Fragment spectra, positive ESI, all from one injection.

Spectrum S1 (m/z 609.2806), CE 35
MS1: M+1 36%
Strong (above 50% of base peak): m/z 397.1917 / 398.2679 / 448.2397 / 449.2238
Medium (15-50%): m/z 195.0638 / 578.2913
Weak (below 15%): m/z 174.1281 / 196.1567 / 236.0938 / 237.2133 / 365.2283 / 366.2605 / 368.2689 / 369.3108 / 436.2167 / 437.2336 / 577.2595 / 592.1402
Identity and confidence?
[M+H]+ of C33H40N2O9; best candidate, uncertain: Reserpine, COC(=O)C1C2CC3c4[nH]c5cc(OC)ccc5c4CCN3CC2CC(OC(=O)c2cc(OC)c(OC)c(OC)c2)C1OC. A better scan would help confirm this. Elutes at 2615 s.
Structure candidates for C33H40N2O9 [M+H]+, most likely first: 0.58 Reserpine, COC(=O)C1C2CC3c4[nH]c5cc(OC)ccc5c4CCN3CC2CC(OC(=O)c2cc(OC)c(OC)c(OC)c2)C1OC; 0.05 Methoserpidine, COC(=O)C1C2CC3c4[nH]c5ccc(OC)cc5c4CCN3CC2CC(OC(=O)c2cc(OC)c(OC)c(OC)c2)C1OC; 0.37 something else
Peak formulas, by exact mass: 577.2595: C32H37N2O8+ loss of CH4O; 437.2336: C27H33O5+; 398.2679: C25H36NO3+; 195.0638: C10H11O4+

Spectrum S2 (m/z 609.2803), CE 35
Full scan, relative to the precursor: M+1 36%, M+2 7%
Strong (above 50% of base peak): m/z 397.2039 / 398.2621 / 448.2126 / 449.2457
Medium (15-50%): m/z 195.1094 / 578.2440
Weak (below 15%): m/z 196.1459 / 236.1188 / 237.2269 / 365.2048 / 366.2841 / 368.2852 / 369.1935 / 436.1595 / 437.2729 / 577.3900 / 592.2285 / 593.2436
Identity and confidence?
Tentative composition C33H41N2O9+. A better scan would help confirm this. Elutes at 2611 s.
Peak formulas, by exact mass: 578.2440: C32H36NO9+ loss of CH5N; 448.2126: C27H30NO5+; 436.1595: C21H26NO9+

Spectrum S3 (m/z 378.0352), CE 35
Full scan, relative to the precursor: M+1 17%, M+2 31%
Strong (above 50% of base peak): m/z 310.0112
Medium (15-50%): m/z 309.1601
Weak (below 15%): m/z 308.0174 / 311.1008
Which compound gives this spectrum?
Reads as inorganic or metal-containing ion. A better scan would help confirm this. Elutes at 2614 s.

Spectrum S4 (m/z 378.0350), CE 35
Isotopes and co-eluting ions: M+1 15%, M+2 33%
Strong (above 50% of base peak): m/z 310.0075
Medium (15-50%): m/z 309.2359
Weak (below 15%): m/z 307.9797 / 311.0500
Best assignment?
Reads as inorganic or metal-containing ion. A better scan would help confirm this. Elutes at 2612 s.

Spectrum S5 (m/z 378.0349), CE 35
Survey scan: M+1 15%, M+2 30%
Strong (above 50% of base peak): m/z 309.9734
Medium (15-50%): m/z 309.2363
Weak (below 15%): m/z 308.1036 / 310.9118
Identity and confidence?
Reads as inorganic or metal-containing ion. A better scan would help confirm this. Elutes at 2618 s.

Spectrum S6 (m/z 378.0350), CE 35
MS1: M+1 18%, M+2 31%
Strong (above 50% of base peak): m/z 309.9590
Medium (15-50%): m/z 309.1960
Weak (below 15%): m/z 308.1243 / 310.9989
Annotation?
Reads as inorganic or metal-containing ion. A better scan would help confirm this. Elutes at 2610 s.

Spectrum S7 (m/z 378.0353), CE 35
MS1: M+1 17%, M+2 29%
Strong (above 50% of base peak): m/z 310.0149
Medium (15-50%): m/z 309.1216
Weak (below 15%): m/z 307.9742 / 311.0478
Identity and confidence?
Reads as inorganic or metal-containing ion. A better scan would help confirm this. Elutes at 2623 s.

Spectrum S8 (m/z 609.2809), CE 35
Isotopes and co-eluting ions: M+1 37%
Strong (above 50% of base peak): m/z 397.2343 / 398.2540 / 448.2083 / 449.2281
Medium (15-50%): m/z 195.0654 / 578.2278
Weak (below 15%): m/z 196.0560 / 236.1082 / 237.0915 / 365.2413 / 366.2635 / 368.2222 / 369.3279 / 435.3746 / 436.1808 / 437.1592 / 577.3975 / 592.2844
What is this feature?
Tentative composition C33H41N2O9+. A better scan would help confirm this. Elutes at 2617 s.
Peak formulas, by exact mass: 368.2222: C23H30NO3+; 365.2413: C20H33N2O4+; 237.0915: C16H13O2+; 236.1082: C16H14NO+; 195.0654: C10H11O4+

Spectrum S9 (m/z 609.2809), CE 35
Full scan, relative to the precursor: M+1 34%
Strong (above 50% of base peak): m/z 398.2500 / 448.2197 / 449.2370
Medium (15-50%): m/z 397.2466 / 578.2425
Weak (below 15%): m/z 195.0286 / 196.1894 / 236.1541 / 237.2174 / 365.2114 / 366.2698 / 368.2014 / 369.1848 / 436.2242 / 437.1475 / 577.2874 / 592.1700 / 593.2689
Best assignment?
[M+H]+ of C33H40N2O9; best candidate, uncertain: Reserpine, COC(=O)C1C2CC3c4[nH]c5cc(OC)ccc5c4CCN3CC2CC(OC(=O)c2cc(OC)c(OC)c(OC)c2)C1OC. A better scan would help confirm this. Elutes at 2624 s.
Structure candidates for C33H40N2O9 [M+H]+, most likely first: 0.52 Reserpine, COC(=O)C1C2CC3c4[nH]c5cc(OC)ccc5c4CCN3CC2CC(OC(=O)c2cc(OC)c(OC)c(OC)c2)C1OC; 0.19 Methoserpidine, COC(=O)C1C2CC3c4[nH]c5ccc(OC)cc5c4CCN3CC2CC(OC(=O)c2cc(OC)c(OC)c(OC)c2)C1OC; 0.29 something else
Peak formulas, by exact mass: 578.2425: C32H36NO9+ loss of CH5N; 368.2014: C26H26NO+; 365.2114: C24H29O3+; 195.0286: C9H7O5+

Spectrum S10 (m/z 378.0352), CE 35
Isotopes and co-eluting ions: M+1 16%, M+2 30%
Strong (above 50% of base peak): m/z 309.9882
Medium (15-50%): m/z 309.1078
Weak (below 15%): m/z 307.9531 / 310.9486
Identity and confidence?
Reads as inorganic or metal-containing ion. A better scan would help confirm this. Elutes at 2625 s.

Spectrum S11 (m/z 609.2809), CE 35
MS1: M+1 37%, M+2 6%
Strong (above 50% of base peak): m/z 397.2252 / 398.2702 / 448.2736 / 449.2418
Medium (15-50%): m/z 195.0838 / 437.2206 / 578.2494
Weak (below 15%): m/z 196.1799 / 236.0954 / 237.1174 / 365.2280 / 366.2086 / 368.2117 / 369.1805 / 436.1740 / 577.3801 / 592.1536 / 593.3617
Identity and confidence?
[M+H]+ of C33H40N2O9; best candidate, uncertain: Reserpine, COC(=O)C1C2CC3c4[nH]c5cc(OC)ccc5c4CCN3CC2CC(OC(=O)c2cc(OC)c(OC)c(OC)c2)C1OC. A better scan would help confirm this. Elutes at 2622 s.
Structure candidates for C33H40N2O9 [M+H]+, most likely first: 0.52 Reserpine, COC(=O)C1C2CC3c4[nH]c5cc(OC)ccc5c4CCN3CC2CC(OC(=O)c2cc(OC)c(OC)c(OC)c2)C1OC; 0.15 Methoserpidine, COC(=O)C1C2CC3c4[nH]c5ccc(OC)cc5c4CCN3CC2CC(OC(=O)c2cc(OC)c(OC)c(OC)c2)C1OC; 0.05 COC(=O)C1=C(OC)C(OC(=O)c2cc(OC)c(OC)c(OC)c2)CC2CN3CCC4c5ccc(OC)cc5NC4C3CC12; 0.28 something else
Peak formulas, by exact mass: 449.2418: C27H33N2O4+; 436.1740: C25H26NO6+; 398.2702: C25H36NO3+; 369.1805: C21H25N2O4+; 366.2086: C23H28NO3+

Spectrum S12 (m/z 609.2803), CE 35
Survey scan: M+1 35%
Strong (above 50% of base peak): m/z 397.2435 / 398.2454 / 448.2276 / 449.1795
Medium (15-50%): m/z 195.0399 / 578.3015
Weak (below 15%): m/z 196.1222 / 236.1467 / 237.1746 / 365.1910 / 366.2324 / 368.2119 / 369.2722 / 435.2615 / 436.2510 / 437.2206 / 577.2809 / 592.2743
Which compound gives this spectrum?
[M+H]+ of C33H40N2O9; best candidate, uncertain: Reserpine, COC(=O)C1C2CC3c4[nH]c5cc(OC)ccc5c4CCN3CC2CC(OC(=O)c2cc(OC)c(OC)c(OC)c2)C1OC. A better scan would help confirm this. Elutes at 2619 s.
Structure candidates for C33H40N2O9 [M+H]+, most likely first: 0.58 Reserpine, COC(=O)C1C2CC3c4[nH]c5cc(OC)ccc5c4CCN3CC2CC(OC(=O)c2cc(OC)c(OC)c(OC)c2)C1OC; 0.05 Methoserpidine, COC(=O)C1C2CC3c4[nH]c5ccc(OC)cc5c4CCN3CC2CC(OC(=O)c2cc(OC)c(OC)c(OC)c2)C1OC; 0.37 something else
Peak formulas, by exact mass: 449.1795: C23H29O9+; 448.2276: C31H30NO2+; 195.0399: C8H7N2O4+

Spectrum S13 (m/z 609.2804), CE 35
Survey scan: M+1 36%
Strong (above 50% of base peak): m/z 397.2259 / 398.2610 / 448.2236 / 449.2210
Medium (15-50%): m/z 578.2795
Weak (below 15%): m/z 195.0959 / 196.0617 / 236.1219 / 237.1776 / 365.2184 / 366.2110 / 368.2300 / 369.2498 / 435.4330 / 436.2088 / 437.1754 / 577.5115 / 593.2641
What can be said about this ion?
[M+H]+ of C33H40N2O9; best candidate, uncertain: Reserpine, COC(=O)C1C2CC3c4[nH]c5cc(OC)ccc5c4CCN3CC2CC(OC(=O)c2cc(OC)c(OC)c(OC)c2)C1OC. A better scan would help confirm this. Elutes at 2613 s.
Structure candidates for C33H40N2O9 [M+H]+, most likely first: 0.58 Reserpine, COC(=O)C1C2CC3c4[nH]c5cc(OC)ccc5c4CCN3CC2CC(OC(=O)c2cc(OC)c(OC)c(OC)c2)C1OC; 0.05 Methoserpidine, COC(=O)C1C2CC3c4[nH]c5ccc(OC)cc5c4CCN3CC2CC(OC(=O)c2cc(OC)c(OC)c(OC)c2)C1OC; 0.37 something else
Peak formulas, by exact mass: 366.2110: C16H32NO8+; 365.2184: C17H33O8+; 196.0617: C9H10NO4+; 195.0959: C6H15N2O5+

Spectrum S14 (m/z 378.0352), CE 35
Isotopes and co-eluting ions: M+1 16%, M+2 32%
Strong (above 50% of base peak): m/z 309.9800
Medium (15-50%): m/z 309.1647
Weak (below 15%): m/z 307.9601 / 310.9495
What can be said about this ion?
Reads as inorganic or metal-containing ion. Elutes at 2619 s.

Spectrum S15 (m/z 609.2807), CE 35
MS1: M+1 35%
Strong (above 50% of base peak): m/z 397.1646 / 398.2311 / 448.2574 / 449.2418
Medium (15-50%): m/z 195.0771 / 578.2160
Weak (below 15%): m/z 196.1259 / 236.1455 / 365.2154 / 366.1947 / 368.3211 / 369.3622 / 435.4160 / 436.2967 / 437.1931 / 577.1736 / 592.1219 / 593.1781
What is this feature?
[M+H]+ of C33H40N2O9; best candidate, uncertain: Reserpine, COC(=O)C1C2CC3c4[nH]c5cc(OC)ccc5c4CCN3CC2CC(OC(=O)c2cc(OC)c(OC)c(OC)c2)C1OC. A better scan would help confirm this. Elutes at 2620 s.
Structure candidates for C33H40N2O9 [M+H]+, most likely first: 0.58 Reserpine, COC(=O)C1C2CC3c4[nH]c5cc(OC)ccc5c4CCN3CC2CC(OC(=O)c2cc(OC)c(OC)c(OC)c2)C1OC; 0.05 Methoserpidine, COC(=O)C1C2CC3c4[nH]c5ccc(OC)cc5c4CCN3CC2CC(OC(=O)c2cc(OC)c(OC)c(OC)c2)C1OC; 0.37 something else
Peak formulas, by exact mass: 449.2418: C27H33N2O4+; 398.2311: C24H32NO4+; 397.1646: C23H25O6+; 365.2154: C17H33O8+; 236.1455: C17H18N+; 195.0771: C9H11N2O3+

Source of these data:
Listed for the study as a whole: Jatropha curcas, blank sample
MS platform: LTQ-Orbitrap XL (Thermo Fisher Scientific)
Run details: isolate: KDRI2022_SE15_JC0004; tissue: fruit; organism: Jatropha curcas; dev stage: stage 4
Dataset: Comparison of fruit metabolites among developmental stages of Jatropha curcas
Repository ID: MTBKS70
